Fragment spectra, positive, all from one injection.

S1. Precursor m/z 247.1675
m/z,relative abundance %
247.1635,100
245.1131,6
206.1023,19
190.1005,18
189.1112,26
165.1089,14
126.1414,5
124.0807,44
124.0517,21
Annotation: Tentative composition C12H19N6+. A better scan would help confirm this. RT 6.9 min.

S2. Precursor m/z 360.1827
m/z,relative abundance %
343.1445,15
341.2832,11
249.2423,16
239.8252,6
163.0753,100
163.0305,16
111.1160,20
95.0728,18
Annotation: [M+NH4]+ of C20H22O5; best candidate, uncertain: Di(propylene glycol) dibenzoate, CC(COCC(C)OC(=O)c1ccccc1)OC(=O)c1ccccc1. A better scan would help confirm this. Confidence 0.52. RT 7.9 min.
Candidates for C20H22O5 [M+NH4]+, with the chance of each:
Di(propylene glycol) dibenzoate, CC(COCC(C)OC(=O)c1ccccc1)OC(=O)c1ccccc1: 0.52
2-(2-benzoyloxypropoxy)propyl benzoate, CC(COC(=O)c1ccccc1)OCC(C)OC(=O)c1ccccc1: 0.09
2-(1-benzoyloxypropan-2-yloxy)propyl benzoate, CC(COC(=O)c1ccccc1)OC(C)COC(=O)c1ccccc1: 0.04
3-(3-benzoyloxypropoxy)propyl benzoate, O=C(OCCCOCCCOC(=O)c1ccccc1)c1ccccc1: 0.03
not listed: 0.32
Assigned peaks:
111.1160 C8H15+
163.0753 C10H11O2+

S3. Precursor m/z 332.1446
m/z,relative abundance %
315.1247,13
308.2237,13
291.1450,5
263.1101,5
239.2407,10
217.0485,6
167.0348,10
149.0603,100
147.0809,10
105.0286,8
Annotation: Composition C18H22NO5+; not identified further. A better scan would help confirm this. Confidence 0.92. RT 7.0 min.
Candidates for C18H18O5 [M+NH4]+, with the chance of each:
Diethylene glycol dibenzoate, O=C(OCCOCCOC(=O)c1ccccc1)c1ccccc1: 0.30
not listed: 0.70
Assigned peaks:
147.0809 C10H11O+
149.0603 C9H9O2+
167.0348 C8H7O4+
217.0485 C12H9O4+
315.1247 C18H19O5+ (NH3 lost)

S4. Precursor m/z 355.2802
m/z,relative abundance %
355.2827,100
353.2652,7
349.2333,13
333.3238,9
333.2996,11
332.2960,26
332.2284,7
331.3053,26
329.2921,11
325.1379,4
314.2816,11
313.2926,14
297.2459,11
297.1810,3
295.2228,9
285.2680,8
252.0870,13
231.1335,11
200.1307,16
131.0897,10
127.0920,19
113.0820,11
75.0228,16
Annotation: Tentative composition C21H39O4+. A better scan would help confirm this. RT 6.8 min.

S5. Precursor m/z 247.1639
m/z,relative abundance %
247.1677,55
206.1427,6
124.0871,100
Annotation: Composition C12H19N6+; not identified further. A better scan would help confirm this. Confidence 0.91. RT 7.4 min.
Assigned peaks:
124.0871 C6H10N3+
247.1677 C12H19N6+ precursor

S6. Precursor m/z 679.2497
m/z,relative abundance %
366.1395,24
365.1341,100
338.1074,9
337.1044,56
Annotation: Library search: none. Formula candidates: C40H39O10+ (score 0.22, explains 100%). RT 7.1 min.

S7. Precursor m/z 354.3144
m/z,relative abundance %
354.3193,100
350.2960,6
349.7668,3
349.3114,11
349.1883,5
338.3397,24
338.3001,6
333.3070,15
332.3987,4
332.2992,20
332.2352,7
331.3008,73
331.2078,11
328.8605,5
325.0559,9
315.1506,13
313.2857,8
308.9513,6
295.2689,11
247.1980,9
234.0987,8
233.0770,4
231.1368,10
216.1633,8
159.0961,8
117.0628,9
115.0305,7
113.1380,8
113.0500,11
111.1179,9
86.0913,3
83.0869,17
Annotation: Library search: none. Formula: undetermined. By mass alone: 111.1179 C8H15+, 83.0869 C6H11+. RT 7.2 min.

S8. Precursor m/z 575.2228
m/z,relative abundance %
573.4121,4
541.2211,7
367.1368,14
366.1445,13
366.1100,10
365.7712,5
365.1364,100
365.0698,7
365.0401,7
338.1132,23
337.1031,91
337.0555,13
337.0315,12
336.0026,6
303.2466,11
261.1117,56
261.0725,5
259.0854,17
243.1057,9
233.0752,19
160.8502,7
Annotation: C31H36NaO9+; most likely C31H36O9 as [M+Na]+. No structure assigned. Confidence 0.76. RT 7.2 min.
Assigned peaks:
243.1057 C8H19O8+

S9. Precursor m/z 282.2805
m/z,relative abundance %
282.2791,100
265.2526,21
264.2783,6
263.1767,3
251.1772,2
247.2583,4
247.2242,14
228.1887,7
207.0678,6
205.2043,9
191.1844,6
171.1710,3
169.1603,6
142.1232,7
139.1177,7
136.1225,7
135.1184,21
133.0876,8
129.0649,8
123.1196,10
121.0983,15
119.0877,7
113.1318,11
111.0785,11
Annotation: Tentative composition C18H36NO+. RT 7.3 min.

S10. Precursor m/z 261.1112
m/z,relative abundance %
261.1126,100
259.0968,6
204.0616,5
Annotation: Tentative composition C13H18NaO4+. This ion alone may not settle the call. RT 7.1 min.

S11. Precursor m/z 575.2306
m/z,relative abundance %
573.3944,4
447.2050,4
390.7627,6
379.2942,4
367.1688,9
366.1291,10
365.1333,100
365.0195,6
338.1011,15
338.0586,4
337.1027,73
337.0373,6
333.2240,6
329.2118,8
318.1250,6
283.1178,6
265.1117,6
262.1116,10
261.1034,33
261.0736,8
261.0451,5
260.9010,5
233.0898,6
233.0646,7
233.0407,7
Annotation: Tentative composition C31H36NaO9+. A better scan would help confirm this. Confidence 0.68. RT 7.7 min.
Assigned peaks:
337.1027 C18H18NaO5+
365.1333 C20H22NaO5+
447.2050 C24H31O8+

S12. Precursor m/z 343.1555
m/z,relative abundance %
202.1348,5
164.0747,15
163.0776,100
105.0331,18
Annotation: Composition C20H23O5+; not identified further. A better scan would help confirm this. Much of the strong signal is not assigned to this ion. RT 7.5 min.

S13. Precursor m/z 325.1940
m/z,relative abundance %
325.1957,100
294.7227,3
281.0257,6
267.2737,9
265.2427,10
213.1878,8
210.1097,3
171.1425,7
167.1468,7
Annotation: Tentative composition C16H30NaO5+. This ion alone may not settle the call. RT 6.7 min.

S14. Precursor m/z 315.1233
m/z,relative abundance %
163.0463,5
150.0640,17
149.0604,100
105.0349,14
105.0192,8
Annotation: Likely Diethylene glycol dibenzoate, O=C(OCCOCCOC(=O)c1ccccc1)c1ccccc1 (C18H18O5, [M+H]+). Confidence 0.88. RT 6.8 min.
Candidates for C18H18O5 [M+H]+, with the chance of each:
Diethylene glycol dibenzoate, O=C(OCCOCCOC(=O)c1ccccc1)c1ccccc1: 0.88
not listed: 0.12
Assigned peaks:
105.0192 C3H5O4+
105.0349 C7H5O+ benzoyl
149.0604 C9H9O2+

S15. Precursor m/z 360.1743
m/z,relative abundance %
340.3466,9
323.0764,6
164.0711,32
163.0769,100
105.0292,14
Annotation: Tentative composition C20H26NO5+. Confidence 0.57. RT 7.6 min.
Assigned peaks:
163.0769 C10H11O2+
164.0711 C9H10NO2+

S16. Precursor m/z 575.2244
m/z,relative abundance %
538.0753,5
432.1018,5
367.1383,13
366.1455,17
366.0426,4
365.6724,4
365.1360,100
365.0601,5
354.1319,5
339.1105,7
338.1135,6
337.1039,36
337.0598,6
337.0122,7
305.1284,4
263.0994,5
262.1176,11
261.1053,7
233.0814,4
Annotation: C31H36NaO9+; most likely C31H36O9 as [M+Na]+. No structure assigned. A better scan would help confirm this. Confidence 0.74. RT 6.8 min.
Assigned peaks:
233.0814 C13H13O4+
365.0601 C18H14NaO7+

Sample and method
Instrument: maXis
Method: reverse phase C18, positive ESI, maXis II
Run type: blank
Dataset: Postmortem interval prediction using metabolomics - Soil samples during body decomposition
